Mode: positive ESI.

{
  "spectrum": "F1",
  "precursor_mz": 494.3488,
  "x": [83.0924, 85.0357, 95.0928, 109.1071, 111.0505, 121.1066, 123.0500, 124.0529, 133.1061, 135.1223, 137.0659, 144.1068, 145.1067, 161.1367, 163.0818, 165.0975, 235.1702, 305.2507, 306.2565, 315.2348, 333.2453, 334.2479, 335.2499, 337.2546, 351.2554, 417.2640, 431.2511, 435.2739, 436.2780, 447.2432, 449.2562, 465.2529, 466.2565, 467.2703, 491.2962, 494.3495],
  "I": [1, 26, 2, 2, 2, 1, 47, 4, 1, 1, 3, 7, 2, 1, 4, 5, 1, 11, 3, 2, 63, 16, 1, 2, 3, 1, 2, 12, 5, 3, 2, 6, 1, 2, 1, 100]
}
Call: Tentative composition C28H48NO6+. A better scan would help confirm this. Elutes at 5.7 min.

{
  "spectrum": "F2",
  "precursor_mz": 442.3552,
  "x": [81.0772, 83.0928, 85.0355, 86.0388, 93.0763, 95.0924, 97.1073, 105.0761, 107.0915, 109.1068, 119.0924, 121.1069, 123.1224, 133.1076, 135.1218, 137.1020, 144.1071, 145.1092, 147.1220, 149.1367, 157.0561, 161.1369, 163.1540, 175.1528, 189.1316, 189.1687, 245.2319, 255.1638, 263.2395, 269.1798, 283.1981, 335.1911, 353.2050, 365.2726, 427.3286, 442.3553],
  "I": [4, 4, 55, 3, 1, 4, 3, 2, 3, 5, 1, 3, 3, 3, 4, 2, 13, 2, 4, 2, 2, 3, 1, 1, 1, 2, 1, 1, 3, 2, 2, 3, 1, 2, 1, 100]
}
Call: Tentative composition C25H48NO5+. Elutes at 5.7 min.

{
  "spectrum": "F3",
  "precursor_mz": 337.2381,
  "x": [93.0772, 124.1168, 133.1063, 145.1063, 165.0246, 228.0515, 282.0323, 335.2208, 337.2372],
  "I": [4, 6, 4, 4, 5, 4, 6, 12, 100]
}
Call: Tentative composition C20H33O4+. A better scan would help confirm this. Elutes at 5.7 min.

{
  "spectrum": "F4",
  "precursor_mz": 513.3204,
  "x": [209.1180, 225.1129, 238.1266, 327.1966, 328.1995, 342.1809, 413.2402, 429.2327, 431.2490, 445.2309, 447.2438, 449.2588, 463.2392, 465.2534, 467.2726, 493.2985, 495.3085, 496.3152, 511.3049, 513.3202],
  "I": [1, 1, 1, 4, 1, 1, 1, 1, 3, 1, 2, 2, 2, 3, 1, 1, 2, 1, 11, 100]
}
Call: Likely formula C29H46O6 ([M+Na]+, ion C29H46NaO6+). Elutes at 5.8 min.

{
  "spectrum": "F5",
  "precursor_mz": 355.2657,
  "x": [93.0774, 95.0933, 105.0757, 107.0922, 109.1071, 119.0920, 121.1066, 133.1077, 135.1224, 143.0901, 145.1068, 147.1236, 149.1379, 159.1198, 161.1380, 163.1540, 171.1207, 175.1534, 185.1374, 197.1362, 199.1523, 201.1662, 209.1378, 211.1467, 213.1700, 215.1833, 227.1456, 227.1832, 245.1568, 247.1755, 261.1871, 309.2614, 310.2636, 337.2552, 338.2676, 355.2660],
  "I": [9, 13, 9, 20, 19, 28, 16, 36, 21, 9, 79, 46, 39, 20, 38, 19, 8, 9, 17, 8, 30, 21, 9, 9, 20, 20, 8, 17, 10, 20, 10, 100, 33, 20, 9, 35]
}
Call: The ion is C24H35O2+. Much of the strong signal is not assigned to this ion. Elutes at 5.9 min.

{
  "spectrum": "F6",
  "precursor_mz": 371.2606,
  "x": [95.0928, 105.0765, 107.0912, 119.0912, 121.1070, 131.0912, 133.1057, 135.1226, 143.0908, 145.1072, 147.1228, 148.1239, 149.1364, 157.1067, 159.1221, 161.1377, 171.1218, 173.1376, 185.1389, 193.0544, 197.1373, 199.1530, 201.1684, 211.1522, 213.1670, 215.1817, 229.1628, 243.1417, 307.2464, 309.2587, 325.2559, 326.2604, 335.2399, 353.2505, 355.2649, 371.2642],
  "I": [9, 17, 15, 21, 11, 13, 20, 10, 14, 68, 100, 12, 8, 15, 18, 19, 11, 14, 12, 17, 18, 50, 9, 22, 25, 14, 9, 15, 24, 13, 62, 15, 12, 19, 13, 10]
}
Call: Tentative composition C24H35O3+. A better scan would help confirm this. Much of the strong signal is not assigned to this ion. Elutes at 5.9 min.

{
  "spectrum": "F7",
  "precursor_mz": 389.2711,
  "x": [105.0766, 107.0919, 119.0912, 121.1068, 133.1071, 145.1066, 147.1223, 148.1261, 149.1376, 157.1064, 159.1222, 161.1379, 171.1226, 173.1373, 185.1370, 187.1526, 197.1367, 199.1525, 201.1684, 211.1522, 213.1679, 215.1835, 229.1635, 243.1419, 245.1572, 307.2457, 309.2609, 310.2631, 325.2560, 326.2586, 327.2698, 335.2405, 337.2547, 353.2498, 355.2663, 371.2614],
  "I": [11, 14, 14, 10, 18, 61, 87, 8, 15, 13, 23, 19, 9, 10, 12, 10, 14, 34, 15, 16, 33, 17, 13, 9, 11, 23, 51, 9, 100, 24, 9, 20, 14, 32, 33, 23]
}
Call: Tentative composition C24H37O4+. Another ion of the same compound would help confirm this. Much of the strong signal is not assigned to this ion. Elutes at 5.9 min.

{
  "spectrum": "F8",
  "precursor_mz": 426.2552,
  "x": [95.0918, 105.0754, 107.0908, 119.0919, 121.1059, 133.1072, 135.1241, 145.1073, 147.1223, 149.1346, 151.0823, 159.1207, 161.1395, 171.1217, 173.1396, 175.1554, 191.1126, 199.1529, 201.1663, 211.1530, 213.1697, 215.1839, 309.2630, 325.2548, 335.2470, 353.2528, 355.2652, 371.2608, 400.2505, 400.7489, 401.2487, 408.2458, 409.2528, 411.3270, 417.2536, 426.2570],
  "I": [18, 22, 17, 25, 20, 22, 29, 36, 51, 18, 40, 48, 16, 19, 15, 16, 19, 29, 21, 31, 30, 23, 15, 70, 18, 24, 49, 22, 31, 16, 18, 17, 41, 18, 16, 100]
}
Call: Losses from the precursor: H2O to 408.2458. Low-mass fragments fit 173.1396 C7H17N4O+, 161.1395 C6H17N4O+, 149.1346 C11H17+. Elutes at 5.9 min.

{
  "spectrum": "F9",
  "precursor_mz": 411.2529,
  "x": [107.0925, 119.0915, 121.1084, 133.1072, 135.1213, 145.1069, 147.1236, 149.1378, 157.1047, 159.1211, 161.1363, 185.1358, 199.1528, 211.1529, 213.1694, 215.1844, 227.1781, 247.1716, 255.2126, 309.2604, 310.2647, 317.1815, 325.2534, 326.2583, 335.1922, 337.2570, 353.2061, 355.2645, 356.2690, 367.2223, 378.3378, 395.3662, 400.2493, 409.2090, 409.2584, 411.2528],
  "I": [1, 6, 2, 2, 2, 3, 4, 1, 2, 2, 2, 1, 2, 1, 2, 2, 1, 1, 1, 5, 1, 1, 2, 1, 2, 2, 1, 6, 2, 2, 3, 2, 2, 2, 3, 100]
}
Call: Tentative composition C24H36NaO4+. A better scan would help confirm this. Elutes at 5.9 min.

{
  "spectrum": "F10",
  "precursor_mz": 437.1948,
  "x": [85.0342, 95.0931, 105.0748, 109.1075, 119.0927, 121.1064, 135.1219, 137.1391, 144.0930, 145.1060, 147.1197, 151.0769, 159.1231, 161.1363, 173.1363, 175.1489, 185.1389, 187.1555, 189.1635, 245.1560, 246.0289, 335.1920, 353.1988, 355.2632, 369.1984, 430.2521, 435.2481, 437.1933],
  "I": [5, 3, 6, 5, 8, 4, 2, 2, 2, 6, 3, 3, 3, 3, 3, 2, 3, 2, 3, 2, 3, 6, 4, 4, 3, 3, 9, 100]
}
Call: The ion is C24H30NaO6+. Another ion of the same compound would help confirm this. Elutes at 6.0 min.

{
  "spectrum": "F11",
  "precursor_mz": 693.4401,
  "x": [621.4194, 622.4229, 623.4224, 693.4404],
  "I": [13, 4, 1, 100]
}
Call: Likely formula C33H66O13 ([M+Na]+, ion C33H66NaO13+). Another ion of the same compound would help confirm this. Confidence 0.82. Elutes at 6.0 min.

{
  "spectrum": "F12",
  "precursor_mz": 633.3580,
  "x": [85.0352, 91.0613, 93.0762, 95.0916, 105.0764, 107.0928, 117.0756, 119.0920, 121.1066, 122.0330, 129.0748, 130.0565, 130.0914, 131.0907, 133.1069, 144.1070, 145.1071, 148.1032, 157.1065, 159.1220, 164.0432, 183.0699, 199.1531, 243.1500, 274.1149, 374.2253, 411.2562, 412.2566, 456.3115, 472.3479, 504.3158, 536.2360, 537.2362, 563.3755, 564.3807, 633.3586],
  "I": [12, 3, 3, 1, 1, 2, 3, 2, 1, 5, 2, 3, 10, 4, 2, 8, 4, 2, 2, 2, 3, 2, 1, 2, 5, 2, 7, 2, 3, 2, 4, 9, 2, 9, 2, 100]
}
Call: Losses from the precursor: C5H7NO3 to 504.3158. Elutes at 6.1 min.

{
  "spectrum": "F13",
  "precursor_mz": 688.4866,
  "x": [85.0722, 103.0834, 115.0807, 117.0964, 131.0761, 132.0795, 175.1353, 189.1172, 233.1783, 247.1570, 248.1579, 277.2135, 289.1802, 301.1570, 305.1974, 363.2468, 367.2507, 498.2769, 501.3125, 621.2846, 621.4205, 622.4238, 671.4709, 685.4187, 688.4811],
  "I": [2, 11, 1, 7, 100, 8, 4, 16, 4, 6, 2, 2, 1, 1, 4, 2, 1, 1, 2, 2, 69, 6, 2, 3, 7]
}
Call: The ion is C33H70NO13+. A better scan would help confirm this. Much of the strong signal is not assigned to this ion. Elutes at 6.1 min.

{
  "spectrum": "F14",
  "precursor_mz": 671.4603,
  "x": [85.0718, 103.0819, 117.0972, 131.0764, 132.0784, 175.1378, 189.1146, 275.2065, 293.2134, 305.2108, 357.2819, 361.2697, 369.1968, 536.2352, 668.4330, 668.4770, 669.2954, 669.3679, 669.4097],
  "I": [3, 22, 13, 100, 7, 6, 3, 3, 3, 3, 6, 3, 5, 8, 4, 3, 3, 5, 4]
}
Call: Tentative composition C33H67O13+. Another ion of the same compound would help confirm this. Much of the strong signal is not assigned to this ion. Elutes at 6.1 min.

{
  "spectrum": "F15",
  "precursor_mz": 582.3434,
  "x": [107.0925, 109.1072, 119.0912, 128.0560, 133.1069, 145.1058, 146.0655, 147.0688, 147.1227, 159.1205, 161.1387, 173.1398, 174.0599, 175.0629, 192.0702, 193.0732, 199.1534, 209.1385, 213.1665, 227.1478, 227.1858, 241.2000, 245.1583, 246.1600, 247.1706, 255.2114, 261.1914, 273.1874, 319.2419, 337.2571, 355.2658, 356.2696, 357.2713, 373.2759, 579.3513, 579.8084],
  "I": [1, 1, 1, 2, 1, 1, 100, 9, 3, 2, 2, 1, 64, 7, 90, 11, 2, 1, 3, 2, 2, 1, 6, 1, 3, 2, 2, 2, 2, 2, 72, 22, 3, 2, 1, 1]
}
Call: The ion is C34H48NO7+. A better scan would help confirm this. Elutes at 6.3 min.

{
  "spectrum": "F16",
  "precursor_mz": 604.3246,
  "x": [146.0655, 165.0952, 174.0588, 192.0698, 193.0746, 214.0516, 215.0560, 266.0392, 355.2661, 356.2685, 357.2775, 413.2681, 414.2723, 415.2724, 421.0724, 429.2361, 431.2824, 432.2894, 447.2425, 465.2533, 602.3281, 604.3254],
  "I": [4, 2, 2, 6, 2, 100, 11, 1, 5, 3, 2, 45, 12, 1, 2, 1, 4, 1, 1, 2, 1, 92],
  "annotation": ["", "", "", "", "", "C12H8NO3+", "", "", "", "", "", "", "", "", "", "", "", "", "", "", "", "C34H47NNaO7+ (precursor)"]
}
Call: Tentative composition C34H47NNaO7+. Confidence 0.64. Elutes at 6.3 min.
Possible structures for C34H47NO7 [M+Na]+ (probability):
- CC(CCC(=O)O)C1CCC2C3C(O)CC4CC(OC(=O)CC5C(=O)Nc6ccccc65)CCC4(C)C3CC(O)C12C (in silico) 23%
- none of these 77%

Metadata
Organism: Mus musculus
Instrument: impact
Preparation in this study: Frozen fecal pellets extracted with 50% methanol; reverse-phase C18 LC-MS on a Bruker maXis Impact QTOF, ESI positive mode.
Latitude and longitude as deposited: 32.84 N, 117.26 W
Treatment: Trypanosoma cruzi infection (CL+Luc)
Time: day 3 post-infection
Infection phase: post
Extract: 50% methanol
Method: LC-MS C18 positive ESI, maXis Impact
Health: Chagas disease (infected)
Material: feces
